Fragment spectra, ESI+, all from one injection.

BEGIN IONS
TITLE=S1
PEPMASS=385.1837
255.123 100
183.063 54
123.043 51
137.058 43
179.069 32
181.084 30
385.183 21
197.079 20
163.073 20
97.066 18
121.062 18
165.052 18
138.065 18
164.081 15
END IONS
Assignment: Low-mass fragments fit 97.066 C6H9O+. tR 405 s.

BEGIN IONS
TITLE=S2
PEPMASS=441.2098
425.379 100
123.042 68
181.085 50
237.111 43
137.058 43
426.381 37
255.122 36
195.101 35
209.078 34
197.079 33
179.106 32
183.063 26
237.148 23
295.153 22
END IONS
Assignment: Likely formula C20H34O9 ([M+Na]+, ion C20H34NaO9+). A better scan would help confirm this. (p = 0.80). tR 413 s.
Peak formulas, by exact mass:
- 137.058 C6H10NaO2+
- 179.106 C9H16NaO2+
- 181.085 C8H14NaO3+
- 195.101 C9H16NaO3+
- 197.079 C8H14NaO4+
- 237.111 C11H18NaO4+
- 237.148 C12H22NaO3+
- 255.122 C11H20NaO5+ (C9H14O4 lost)
- 295.153 C14H24NaO5+ (C6H10O4 lost)

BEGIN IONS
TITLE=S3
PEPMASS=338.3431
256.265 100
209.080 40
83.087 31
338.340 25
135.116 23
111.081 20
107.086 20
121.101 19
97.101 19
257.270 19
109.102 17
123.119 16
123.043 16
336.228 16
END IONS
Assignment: Composition C22H44NO+; not identified further. tR 406 s.

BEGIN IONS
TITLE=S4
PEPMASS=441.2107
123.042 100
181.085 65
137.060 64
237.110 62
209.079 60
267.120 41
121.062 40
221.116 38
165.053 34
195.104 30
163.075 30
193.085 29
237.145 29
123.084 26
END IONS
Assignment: Likely formula C20H34O9 ([M+Na]+, ion C20H34NaO9+). A better scan would help confirm this. (p = 0.81). tR 386 s.
Peak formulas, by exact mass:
- 121.062 C6H10NaO+
- 137.060 C8H9O2+
- 165.053 C7H10NaO3+
- 181.085 C8H14NaO3+
- 193.085 C9H14NaO3+
- 221.116 C11H18NaO3+
- 237.110 C11H18NaO4+
- 267.120 C12H20NaO5+ (C8H14O4 lost)

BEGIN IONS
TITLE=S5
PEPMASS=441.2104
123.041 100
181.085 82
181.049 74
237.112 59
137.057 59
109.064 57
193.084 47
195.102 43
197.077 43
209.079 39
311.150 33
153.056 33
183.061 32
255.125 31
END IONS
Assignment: Likely formula C20H34O9 ([M+Na]+, ion C20H34NaO9+). A better scan would help confirm this. (p = 0.79). tR 396 s.
Peak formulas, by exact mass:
- 109.064 C5H10NaO+
- 137.057 C6H10NaO2+
- 153.056 C8H9O3+
- 181.085 C8H14NaO3+
- 193.084 C9H14NaO3+
- 195.102 C11H15O3+
- 237.112 C11H18NaO4+
- 255.125 C13H19O5+ (C7H15NaO4 lost)

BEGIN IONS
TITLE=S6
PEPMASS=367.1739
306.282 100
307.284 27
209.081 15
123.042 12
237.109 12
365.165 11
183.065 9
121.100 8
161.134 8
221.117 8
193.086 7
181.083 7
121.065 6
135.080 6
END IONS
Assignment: Best ion formula, uncertain: C17H28NaO7+. The call may need more than this one scan. Some main peaks are unassigned, so the spectrum may be mixed. tR 351 s.

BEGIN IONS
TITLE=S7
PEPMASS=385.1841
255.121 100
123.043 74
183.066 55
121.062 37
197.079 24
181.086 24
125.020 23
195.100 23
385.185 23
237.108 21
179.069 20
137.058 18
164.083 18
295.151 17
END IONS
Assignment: Best ion formula, uncertain: C17H30NaO8+. (p = 0.60). tR 412 s.
Peak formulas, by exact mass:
- 137.058 C6H10NaO2+
- 179.069 C8H12NaO3+
- 181.086 C8H14NaO3+
- 183.066 C9H11O4+
- 195.100 C9H16NaO3+ (C8H14O5 lost)
- 197.079 C8H14NaO4+ (C9H16O4 lost)
- 255.121 C11H20NaO5+ (C6H10O3 lost)
- 385.185 precursor

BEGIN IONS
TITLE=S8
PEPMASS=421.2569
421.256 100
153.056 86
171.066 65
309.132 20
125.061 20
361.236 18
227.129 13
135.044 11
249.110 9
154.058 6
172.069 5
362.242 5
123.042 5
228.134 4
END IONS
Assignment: Best ion formula, uncertain: C22H38NaO6+. (p = 0.66). tR 366 s.
Peak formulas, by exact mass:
- 125.061 C7H9O2+
- 135.044 C6H8NaO2+
- 153.056 C8H9O3+
- 171.066 C8H11O4+
- 227.129 C12H19O4+ (C10H19NaO2 lost)
- 249.110 C12H18NaO4+ (C10H20O2 lost)
- 309.132 C14H22NaO6+ (C8H16 lost)
- 361.236 C20H34NaO4+ (C2H4O2 lost)
- 421.256 precursor

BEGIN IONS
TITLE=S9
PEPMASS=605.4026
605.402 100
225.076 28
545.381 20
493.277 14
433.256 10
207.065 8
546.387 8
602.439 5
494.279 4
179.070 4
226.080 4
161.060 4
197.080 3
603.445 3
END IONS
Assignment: Best ion formula, uncertain: C33H58NaO8+. (p = 0.67). tR 426 s.
Peak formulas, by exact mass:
- 161.060 C10H9O2+
- 179.070 C8H12NaO3+
- 197.080 C8H14NaO4+
- 207.065 C9H12NaO4+
- 225.076 C11H13O5+
- 433.256 C23H38NaO6+ (C10H20O2 lost)
- 493.277 C25H42NaO8+ (C8H16 lost)
- 545.381 C31H54NaO6+ (C2H4O2 lost)
- 605.402 precursor

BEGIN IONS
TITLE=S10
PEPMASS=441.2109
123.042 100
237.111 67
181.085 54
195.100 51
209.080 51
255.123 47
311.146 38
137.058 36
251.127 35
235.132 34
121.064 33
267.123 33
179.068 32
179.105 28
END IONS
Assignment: Likely formula C20H34O9 ([M+Na]+, ion C20H34NaO9+). A better scan would help confirm this. (p = 0.81). tR 423 s.
Peak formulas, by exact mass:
- 121.064 C6H10NaO+
- 137.058 C6H10NaO2+
- 179.068 C8H12NaO3+
- 179.105 C9H16NaO2+
- 181.085 C8H14NaO3+
- 195.100 C9H16NaO3+
- 235.132 C12H20NaO3+
- 237.111 C11H18NaO4+
- 251.127 C12H20NaO4+ (C8H14O5 lost)

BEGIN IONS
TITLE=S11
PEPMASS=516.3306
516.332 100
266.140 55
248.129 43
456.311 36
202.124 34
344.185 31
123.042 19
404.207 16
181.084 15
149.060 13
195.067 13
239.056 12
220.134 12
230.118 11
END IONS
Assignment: Likely formula C28H47NO6 ([M+Na]+, ion C28H47NNaO6+). (p = 0.88). tR 377 s.
Peak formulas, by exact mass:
- 149.060 C9H9O2+
- 181.084 C8H14NaO3+
- 195.067 C10H11O4+
- 202.124 C13H16NO+
- 220.134 C13H18NO2+
- 239.056 C11H11O6+
- 248.129 C14H18NO3+
- 266.140 C14H20NO4+
- 344.185 C18H27NNaO4+ (C10H20O2 lost)
- 404.207 C20H31NNaO6+ (C8H16 lost)
- 456.311 C26H43NNaO4+ (C2H4O2 lost)
- 516.332 precursor

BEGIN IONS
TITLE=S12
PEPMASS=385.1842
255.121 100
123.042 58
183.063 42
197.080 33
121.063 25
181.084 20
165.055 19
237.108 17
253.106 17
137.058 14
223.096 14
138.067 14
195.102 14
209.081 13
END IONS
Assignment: Best ion formula, uncertain: C17H30NaO8+. (p = 0.60). tR 414 s.
Peak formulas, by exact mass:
- 121.063 C6H10NaO+
- 137.058 C6H10NaO2+
- 165.055 C9H9O3+
- 181.084 C8H14NaO3+
- 183.063 C7H12NaO4+
- 195.102 C11H15O3+ (C6H15NaO5 lost)
- 197.080 C8H14NaO4+ (C9H16O4 lost)
- 223.096 C10H16NaO4+ (C7H14O4 lost)
- 253.106 C11H18NaO5+ (C6H12O3 lost)
- 255.121 C11H20NaO5+ (C6H10O3 lost)

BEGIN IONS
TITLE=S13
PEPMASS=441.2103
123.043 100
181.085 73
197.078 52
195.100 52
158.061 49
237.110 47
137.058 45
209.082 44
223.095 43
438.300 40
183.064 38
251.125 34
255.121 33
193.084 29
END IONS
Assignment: Likely formula C20H34O9 ([M+Na]+, ion C20H34NaO9+). A better scan would help confirm this. (p = 0.81). tR 418 s.
Peak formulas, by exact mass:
- 137.058 C6H10NaO2+
- 181.085 C8H14NaO3+
- 183.064 C7H12NaO4+
- 193.084 C9H14NaO3+
- 195.100 C9H16NaO3+
- 223.095 C10H16NaO4+
- 237.110 C11H18NaO4+
- 251.125 C12H20NaO4+ (C8H14O5 lost)
- 255.121 C11H20NaO5+ (C9H14O4 lost)

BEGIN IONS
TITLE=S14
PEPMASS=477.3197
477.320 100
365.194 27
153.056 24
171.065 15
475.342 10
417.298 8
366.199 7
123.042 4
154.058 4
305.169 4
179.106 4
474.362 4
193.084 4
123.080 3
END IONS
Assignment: Likely formula C26H46O6 ([M+Na]+, ion C26H46NaO6+). A better scan would help confirm this. (p = 0.84). tR 401 s.
Peak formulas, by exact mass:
- 123.080 C8H11O+
- 153.056 C8H9O3+
- 171.065 C8H11O4+
- 179.106 C9H16NaO2+
- 193.084 C9H14NaO3+
- 365.194 C18H30NaO6+ (C8H16 lost)
- 417.298 C24H42NaO4+ (C2H4O2 lost)
- 477.320 precursor

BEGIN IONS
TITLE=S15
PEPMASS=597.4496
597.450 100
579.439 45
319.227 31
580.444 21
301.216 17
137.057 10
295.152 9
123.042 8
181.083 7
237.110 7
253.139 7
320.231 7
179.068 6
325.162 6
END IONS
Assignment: Best ion formula, uncertain: C36H62NaO5+. This ion alone may not settle the call. (p = 0.74). tR 408 s.
Peak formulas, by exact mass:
- 137.057 C6H10NaO2+
- 179.068 C8H12NaO3+
- 237.110 C11H18NaO4+
- 301.216 C18H30NaO2+
- 579.439 C36H60NaO4+ (H2O lost)
- 597.450 precursor

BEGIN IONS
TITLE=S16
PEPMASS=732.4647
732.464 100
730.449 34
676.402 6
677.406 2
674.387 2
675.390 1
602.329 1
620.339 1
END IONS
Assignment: Tentative formulas, best first: C41H67NO8P+, score 0.16. Precursor loses C4H8 to 676.402. tR 399 s.

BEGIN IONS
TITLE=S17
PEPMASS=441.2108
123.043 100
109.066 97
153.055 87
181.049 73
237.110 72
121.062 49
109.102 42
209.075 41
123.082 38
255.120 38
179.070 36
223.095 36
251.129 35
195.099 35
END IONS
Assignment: Best ion formula, uncertain: C20H34NaO9+. (p = 0.59). tR 374 s.
Peak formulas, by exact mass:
- 109.066 C7H9O+
- 109.102 C8H13+
- 123.082 C8H11O+
- 153.055 C8H9O3+
- 179.070 C8H12NaO3+
- 181.049 C7H10NaO4+
- 195.099 C9H16NaO3+
- 223.095 C10H16NaO4+
- 237.110 C11H18NaO4+
- 251.129 C14H19O4+ (C6H15NaO5 lost)

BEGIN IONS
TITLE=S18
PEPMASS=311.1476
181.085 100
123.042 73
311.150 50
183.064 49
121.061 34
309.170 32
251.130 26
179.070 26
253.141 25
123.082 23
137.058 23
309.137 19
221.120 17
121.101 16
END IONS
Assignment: Likely formula C14H24O6 ([M+Na]+, ion C14H24NaO6+). A better scan would help confirm this. (p = 0.81). tR 414 s.
Peak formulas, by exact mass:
- 121.101 C9H13+ (C5H11NaO6 lost)
- 123.082 C8H11O+ (C6H13NaO5 lost)
- 137.058 C6H10NaO2+ (C8H14O4 lost)
- 181.085 C8H14NaO3+ (C6H10O3 lost)
- 183.064 C7H12NaO4+ (C7H12O2 lost)
- 221.120 C13H17O3+ (CH7NaO3 lost)
- 251.130 C14H19O4+ (H5NaO2 lost)
- 253.141 C12H22NaO4+ (C2H2O2 lost)
- 311.150 precursor

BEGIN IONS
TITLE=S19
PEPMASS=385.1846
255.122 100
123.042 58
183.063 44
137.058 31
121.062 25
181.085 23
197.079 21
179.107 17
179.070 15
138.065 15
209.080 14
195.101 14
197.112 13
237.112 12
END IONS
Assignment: Best ion formula, uncertain: C17H30NaO8+. (p = 0.60). tR 416 s.
Peak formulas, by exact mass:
- 121.062 C6H10NaO+
- 137.058 C6H10NaO2+
- 179.070 C10H11O3+
- 179.107 C11H15O2+
- 181.085 C8H14NaO3+
- 183.063 C7H12NaO4+
- 195.101 C9H16NaO3+ (C8H14O5 lost)
- 197.079 C8H14NaO4+ (C9H16O4 lost)
- 237.112 C11H18NaO4+ (C6H12O4 lost)
- 255.122 C11H20NaO5+ (C6H10O3 lost)

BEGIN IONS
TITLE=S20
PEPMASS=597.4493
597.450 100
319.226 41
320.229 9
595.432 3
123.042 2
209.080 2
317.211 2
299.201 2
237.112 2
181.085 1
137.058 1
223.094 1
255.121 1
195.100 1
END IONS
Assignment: Best ion formula, uncertain: C36H62NaO5+. (p = 0.52). tR 427 s.
Peak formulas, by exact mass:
- 319.226 C18H32NaO3+
- 597.450 precursor
Possible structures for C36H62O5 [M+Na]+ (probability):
- CCC=CCC=CCC(O)CCCCCCCCC(=O)OC(CC=CCC=CCC)CCCCCCCCC(=O)O, p=0.10
- not listed, p=0.90

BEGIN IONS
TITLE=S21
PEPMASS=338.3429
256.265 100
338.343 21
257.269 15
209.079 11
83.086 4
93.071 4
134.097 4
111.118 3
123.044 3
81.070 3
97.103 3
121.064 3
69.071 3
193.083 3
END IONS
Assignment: Likely formula C22H43NO ([M+H]+, ion C22H44NO+). Likely class: Fatty Acyls. (p = 0.81). tR 403 s.
Peak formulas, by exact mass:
- 83.086 C6H11+
- 93.071 C7H9+
- 256.265 C16H34NO+ (C6H10 lost)
- 338.343 precursor
Possible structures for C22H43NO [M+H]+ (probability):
- N-cyclohexylhexadecanamide, CCCCCCCCCCCCCCCC(=O)NC1CCCCC1, p=0.41
- not listed, p=0.59

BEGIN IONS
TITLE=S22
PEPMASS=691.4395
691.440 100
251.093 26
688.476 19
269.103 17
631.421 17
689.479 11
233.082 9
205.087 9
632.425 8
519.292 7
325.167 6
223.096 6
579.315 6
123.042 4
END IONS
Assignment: Likely formula C37H64O10 ([M+Na]+, ion C37H64NaO10+). (p = 0.76). tR 422 s.
Peak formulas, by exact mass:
- 205.087 C12H13O3+
- 233.082 C13H13O4+
- 251.093 C13H15O5+
- 325.167 C17H25O6+
- 579.315 C29H48NaO10+ (C8H16 lost)
- 631.421 C35H60NaO8+ (C2H4O2 lost)
- 691.440 precursor

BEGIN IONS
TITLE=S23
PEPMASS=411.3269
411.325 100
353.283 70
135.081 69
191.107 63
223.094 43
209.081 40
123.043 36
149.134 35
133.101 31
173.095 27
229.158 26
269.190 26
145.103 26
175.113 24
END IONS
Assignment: Composition C28H43O2+; not identified further. A better scan would help confirm this. tR 390 s.

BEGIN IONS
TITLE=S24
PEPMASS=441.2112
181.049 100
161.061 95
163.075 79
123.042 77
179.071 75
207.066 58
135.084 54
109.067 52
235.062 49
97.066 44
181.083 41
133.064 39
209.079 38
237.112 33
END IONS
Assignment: Likely formula C20H34O9 ([M+Na]+, ion C20H34NaO9+). A better scan would help confirm this. (p = 0.75). tR 383 s.
Peak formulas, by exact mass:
- 97.066 C6H9O+
- 161.061 C10H9O2+
- 163.075 C8H12NaO2+
- 179.071 C10H11O3+
- 181.049 C7H10NaO4+
- 207.066 C11H11O4+
- 235.062 C12H11O5+
- 237.112 C11H18NaO4+

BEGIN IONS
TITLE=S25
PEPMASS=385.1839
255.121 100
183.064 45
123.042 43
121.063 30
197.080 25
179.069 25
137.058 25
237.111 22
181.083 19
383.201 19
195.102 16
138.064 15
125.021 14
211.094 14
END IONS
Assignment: Best ion formula, uncertain: C17H30NaO8+. (p = 0.60). tR 409 s.
Peak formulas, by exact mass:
- 121.063 C6H10NaO+
- 125.021 C4H6NaO3+
- 137.058 C6H10NaO2+
- 179.069 C8H12NaO3+
- 181.083 C8H14NaO3+
- 183.064 C7H12NaO4+
- 197.080 C8H14NaO4+ (C9H16O4 lost)
- 211.094 C9H16NaO4+ (C8H14O4 lost)
- 237.111 C11H18NaO4+ (C6H12O4 lost)
- 255.121 C11H20NaO5+ (C6H10O3 lost)

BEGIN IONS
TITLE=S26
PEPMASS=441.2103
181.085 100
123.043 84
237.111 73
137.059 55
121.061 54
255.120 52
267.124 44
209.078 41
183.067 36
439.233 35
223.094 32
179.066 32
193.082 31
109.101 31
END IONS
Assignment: Likely formula C20H34O9 ([M+Na]+, ion C20H34NaO9+). A better scan would help confirm this. (p = 0.81). tR 388 s.
Peak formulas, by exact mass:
- 137.059 C6H10NaO2+
- 181.085 C8H14NaO3+
- 183.067 C9H11O4+
- 223.094 C10H16NaO4+
- 237.111 C11H18NaO4+
- 255.120 C11H20NaO5+ (C9H14O4 lost)
- 267.124 C14H19O5+ (C6H15NaO4 lost)

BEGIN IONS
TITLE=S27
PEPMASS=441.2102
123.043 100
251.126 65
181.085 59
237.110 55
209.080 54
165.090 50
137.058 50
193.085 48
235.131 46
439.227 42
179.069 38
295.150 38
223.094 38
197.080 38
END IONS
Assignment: Likely formula C20H34O9 ([M+Na]+, ion C20H34NaO9+). A better scan would help confirm this. (p = 0.81). tR 411 s.
Peak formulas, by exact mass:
- 137.058 C6H10NaO2+
- 165.090 C8H14NaO2+
- 179.069 C8H12NaO3+
- 181.085 C8H14NaO3+
- 193.085 C9H14NaO3+
- 197.080 C8H14NaO4+
- 223.094 C10H16NaO4+
- 235.131 C12H20NaO3+
- 237.110 C11H18NaO4+
- 251.126 C12H20NaO4+ (C8H14O5 lost)

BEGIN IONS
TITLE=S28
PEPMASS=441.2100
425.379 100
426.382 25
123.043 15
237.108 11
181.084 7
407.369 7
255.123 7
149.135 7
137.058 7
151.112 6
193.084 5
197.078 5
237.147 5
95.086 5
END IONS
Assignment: Composition C20H34NaO9+; not identified further. A better scan would help confirm this. Some main peaks are unassigned, so the spectrum may be mixed. tR 415 s.

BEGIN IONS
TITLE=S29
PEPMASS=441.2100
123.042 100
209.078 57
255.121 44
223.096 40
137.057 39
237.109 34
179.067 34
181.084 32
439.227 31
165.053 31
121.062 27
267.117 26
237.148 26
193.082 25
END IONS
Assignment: Likely formula C20H34O9 ([M+Na]+, ion C20H34NaO9+). A better scan would help confirm this. (p = 0.80). tR 425 s.
Peak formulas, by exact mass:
- 121.062 C6H10NaO+
- 165.053 C7H10NaO3+
- 181.084 C8H14NaO3+
- 223.096 C10H16NaO4+
- 237.148 C12H22NaO3+
- 255.121 C11H20NaO5+ (C9H14O4 lost)

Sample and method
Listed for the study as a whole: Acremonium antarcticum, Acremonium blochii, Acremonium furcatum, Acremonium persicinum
Mass spectrometer: impact HD
Preparation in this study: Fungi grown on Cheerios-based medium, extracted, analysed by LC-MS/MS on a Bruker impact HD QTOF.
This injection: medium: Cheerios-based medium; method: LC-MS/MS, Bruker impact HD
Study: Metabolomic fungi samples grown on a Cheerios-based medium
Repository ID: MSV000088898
